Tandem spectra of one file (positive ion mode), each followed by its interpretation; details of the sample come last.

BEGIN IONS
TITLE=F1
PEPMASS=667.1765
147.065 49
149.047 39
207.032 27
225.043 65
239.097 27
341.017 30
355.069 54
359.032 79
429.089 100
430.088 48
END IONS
Reads as siloxane background ion. (p = 0.95). RT 497 s.

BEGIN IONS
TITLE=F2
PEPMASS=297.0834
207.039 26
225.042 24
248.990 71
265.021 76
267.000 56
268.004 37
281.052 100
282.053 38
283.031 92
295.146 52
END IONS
Best ion formula, uncertain: C12H13F3N2NaO2+. A better scan would help confirm this. Much of the strong signal is not assigned to this ion. RT 509 s.

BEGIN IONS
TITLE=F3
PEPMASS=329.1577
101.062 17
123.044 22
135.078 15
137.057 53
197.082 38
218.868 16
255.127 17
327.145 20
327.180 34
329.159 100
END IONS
Best ion formula, uncertain: C14H26NaO7+. This ion alone may not settle the call. RT 503 s.

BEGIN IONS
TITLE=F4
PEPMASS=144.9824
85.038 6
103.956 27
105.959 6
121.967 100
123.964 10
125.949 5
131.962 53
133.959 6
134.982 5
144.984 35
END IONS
Reads as inorganic or metal-containing ion. (p = 0.80). RT 519 s.

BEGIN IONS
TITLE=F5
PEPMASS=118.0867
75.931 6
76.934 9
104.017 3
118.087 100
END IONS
Composition C5H12NO2+; not identified further. RT 487 s.

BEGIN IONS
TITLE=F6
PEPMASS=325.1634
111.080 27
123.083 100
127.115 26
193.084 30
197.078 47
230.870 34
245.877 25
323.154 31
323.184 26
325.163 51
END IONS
Best ion formula, uncertain: C15H26NaO6+. The call may need more than this one scan. Much of the strong signal is not assigned to this ion. RT 512 s.

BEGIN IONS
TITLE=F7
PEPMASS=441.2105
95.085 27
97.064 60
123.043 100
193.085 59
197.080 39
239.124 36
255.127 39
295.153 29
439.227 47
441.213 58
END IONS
Precursor loses C6H10O4 to 295.153. Fragments with one fitting formula: 95.085 C7H11+. RT 547 s.

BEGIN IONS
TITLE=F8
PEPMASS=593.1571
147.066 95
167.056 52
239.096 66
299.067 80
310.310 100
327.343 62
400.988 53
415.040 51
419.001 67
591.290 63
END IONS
Reads as siloxane background ion. A better scan would help confirm this. (p = 0.93). RT 495 s.

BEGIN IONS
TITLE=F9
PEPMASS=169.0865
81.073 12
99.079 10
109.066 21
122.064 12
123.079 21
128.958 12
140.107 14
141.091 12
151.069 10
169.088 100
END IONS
Precursor loses CO to 141.091, C2H4O2 to 109.066. Fragments with one fitting formula: 109.066 C7H9O+. RT 549 s.

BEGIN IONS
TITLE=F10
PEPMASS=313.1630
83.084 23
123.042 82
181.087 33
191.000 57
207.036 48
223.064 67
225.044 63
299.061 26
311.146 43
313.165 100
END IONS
Best ion formula, uncertain: C14H26NaO6+. The call may need more than this one scan. Much of the strong signal is not assigned to this ion. RT 538 s.

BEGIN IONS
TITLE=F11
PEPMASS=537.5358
123.043 4 C7H7O2+
123.082 4
237.114 5
281.294 20
282.281 100 C18H36NO+
283.281 16
284.286 4
299.307 46 C18H39N2O+
300.307 9
537.541 31 precursor
END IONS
Ion C34H69N2O2+, likely [M+H]+ of C34H68N2O2; structure open. A better scan would help confirm this. (p = 0.83). RT 489 s.
Structure candidates for C34H68N2O2 [M+H]+, most likely first: N-[2-(hexadecanoylamino)ethyl]hexadecanamide, CCCCCCCCCCCCCCCC(=O)NCCNC(=O)CCCCCCCCCCCCCCC, p=16%; 2-hexyl-N-[2-(2-hexyldecanoylamino)ethyl]decanamide, CCCCCCCCC(CCCCCC)C(=O)NCCNC(=O)C(CCCCCC)CCCCCCCC, p=5%; not listed, p=79%

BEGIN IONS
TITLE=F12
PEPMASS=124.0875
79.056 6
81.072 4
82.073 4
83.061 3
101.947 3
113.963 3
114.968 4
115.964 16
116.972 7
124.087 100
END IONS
Composition C6H10N3+; not identified further. A better scan would help confirm this. RT 488 s.

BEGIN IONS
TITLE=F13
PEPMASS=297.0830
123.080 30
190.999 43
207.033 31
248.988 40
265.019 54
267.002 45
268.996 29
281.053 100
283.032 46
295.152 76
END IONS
[M+Na]+ of C12H13F3N2O2; best candidate, uncertain: Fluzinamide, CNC(=O)N1CC(Oc2cccc(C(F)(F)F)c2)C1. Much of the strong signal is not assigned to this ion. RT 540 s.

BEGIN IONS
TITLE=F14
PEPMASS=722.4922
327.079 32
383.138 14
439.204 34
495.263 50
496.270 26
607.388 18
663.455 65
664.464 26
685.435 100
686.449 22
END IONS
Best ion formula, uncertain: C44H69NO5P+. RT 513 s.

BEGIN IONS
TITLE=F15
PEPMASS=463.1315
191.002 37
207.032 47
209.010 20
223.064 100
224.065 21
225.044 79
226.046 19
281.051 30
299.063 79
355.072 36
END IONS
Unknown. RT 540 s.

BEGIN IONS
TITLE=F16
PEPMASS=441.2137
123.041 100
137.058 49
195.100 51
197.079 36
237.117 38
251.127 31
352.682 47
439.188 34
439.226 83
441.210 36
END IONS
Unknown. RT 516 s.

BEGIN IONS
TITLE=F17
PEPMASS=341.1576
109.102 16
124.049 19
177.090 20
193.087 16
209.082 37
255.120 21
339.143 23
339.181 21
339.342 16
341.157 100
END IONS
Not annotated. RT 518 s.

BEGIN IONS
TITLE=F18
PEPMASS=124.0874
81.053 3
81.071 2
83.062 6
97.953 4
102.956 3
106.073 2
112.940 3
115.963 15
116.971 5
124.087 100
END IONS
Composition C6H10N3+; not identified further. A better scan would help confirm this. RT 521 s.

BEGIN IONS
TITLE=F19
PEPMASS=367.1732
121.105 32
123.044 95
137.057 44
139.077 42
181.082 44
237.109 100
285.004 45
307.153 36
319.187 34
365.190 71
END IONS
Precursor loses C2H4O2 to 307.153. Fragments with one fitting formula: 139.077 C8H11O2+. RT 528 s.

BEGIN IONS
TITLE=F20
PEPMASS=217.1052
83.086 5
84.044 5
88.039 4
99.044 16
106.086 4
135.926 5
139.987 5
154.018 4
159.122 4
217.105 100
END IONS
Fragments with one fitting formula: 106.086 C4H12NO2+. RT 542 s.

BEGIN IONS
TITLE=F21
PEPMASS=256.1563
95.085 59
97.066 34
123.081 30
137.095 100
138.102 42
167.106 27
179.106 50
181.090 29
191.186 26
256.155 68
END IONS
Best ion formula, uncertain: C13H22NO4+. A better scan would help confirm this. RT 518 s.

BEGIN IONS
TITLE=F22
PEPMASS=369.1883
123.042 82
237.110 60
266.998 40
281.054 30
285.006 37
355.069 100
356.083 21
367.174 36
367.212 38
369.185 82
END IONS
Unassigned. RT 525 s.

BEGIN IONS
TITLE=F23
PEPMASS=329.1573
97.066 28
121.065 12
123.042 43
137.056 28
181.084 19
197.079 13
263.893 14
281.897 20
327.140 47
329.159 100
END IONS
Best ion formula, uncertain: C14H26NaO7+. This ion alone may not settle the call. RT 536 s.

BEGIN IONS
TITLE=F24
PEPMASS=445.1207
113.060 26 C6H9O2+
123.043 36 C7H7O2+
137.060 18 C8H9O2+
147.065 37
149.044 38 C6H10FOS+
225.043 34
341.019 35 C17H7F2N2O2S+
359.031 100
360.028 34
443.223 28
END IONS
Best ion formula, uncertain: C23H20F3N2O2S+. This ion alone may not settle the call. (p = 0.69). RT 499 s.

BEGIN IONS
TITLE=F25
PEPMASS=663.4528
283.264 29
327.079 100
328.086 32 C18H17O4P+•
383.141 46 C22H24O4P+
439.207 84
495.269 58 C30H40O4P+
551.332 40 C34H48O4P+
607.393 79 C38H56O4P+
608.395 38
663.452 85 precursor
END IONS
Likely Tris(2,4-di-tert-butylphenyl)phosphate, CC(C)(C)c1ccc(OP(=O)(Oc2ccc(C(C)(C)C)cc2C(C)(C)C)Oc2ccc(C(C)(C)C)cc2C(C)(C)C)c(C(C)(C)C)c1 (C42H63O4P, [M+H]+). Likely class: Organic phosphoric acids and derivatives. (p = 0.78). RT 510 s.
Structure candidates for C42H63O4P [M+H]+, most likely first: Tris(2,4-di-tert-butylphenyl)phosphate, CC(C)(C)c1ccc(OP(=O)(Oc2ccc(C(C)(C)C)cc2C(C)(C)C)Oc2ccc(C(C)(C)C)cc2C(C)(C)C)c(C(C)(C)C)c1, p=78%; not listed, p=22%

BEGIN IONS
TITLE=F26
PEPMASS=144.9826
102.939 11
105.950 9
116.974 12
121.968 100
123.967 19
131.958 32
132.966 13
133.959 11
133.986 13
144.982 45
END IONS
Reads as inorganic or metal-containing ion. (p = 0.80). RT 495 s.

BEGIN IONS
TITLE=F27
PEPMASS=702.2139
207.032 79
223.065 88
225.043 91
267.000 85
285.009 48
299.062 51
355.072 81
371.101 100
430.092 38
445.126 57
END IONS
Reads as siloxane background ion. (p = 0.95). RT 499 s.

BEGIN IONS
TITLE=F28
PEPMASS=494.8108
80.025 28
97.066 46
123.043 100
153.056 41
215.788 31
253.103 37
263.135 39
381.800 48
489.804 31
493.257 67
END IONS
Fragments with one fitting formula: 153.056 C8H9O3+. RT 554 s.

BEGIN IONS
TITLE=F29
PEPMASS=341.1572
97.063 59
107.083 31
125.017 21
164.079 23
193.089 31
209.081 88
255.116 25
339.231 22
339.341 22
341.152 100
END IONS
Unassigned. RT 544 s.

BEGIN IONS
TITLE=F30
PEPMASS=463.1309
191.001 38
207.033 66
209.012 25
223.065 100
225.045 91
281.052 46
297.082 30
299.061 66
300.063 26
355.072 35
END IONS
Not annotated. RT 507 s.

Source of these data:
Sample origin: Eggerthella lenta
Acquired on: maXis
Preparation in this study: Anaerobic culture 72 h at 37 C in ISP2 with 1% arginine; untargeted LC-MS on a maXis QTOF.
Method: maXis
Medium: ISP2 with 1% arginine
Strain: A2
Time: 72 h
Setting: anaerobic, 37 C
Data set: UCSF E lenta cultures of 30 isolates
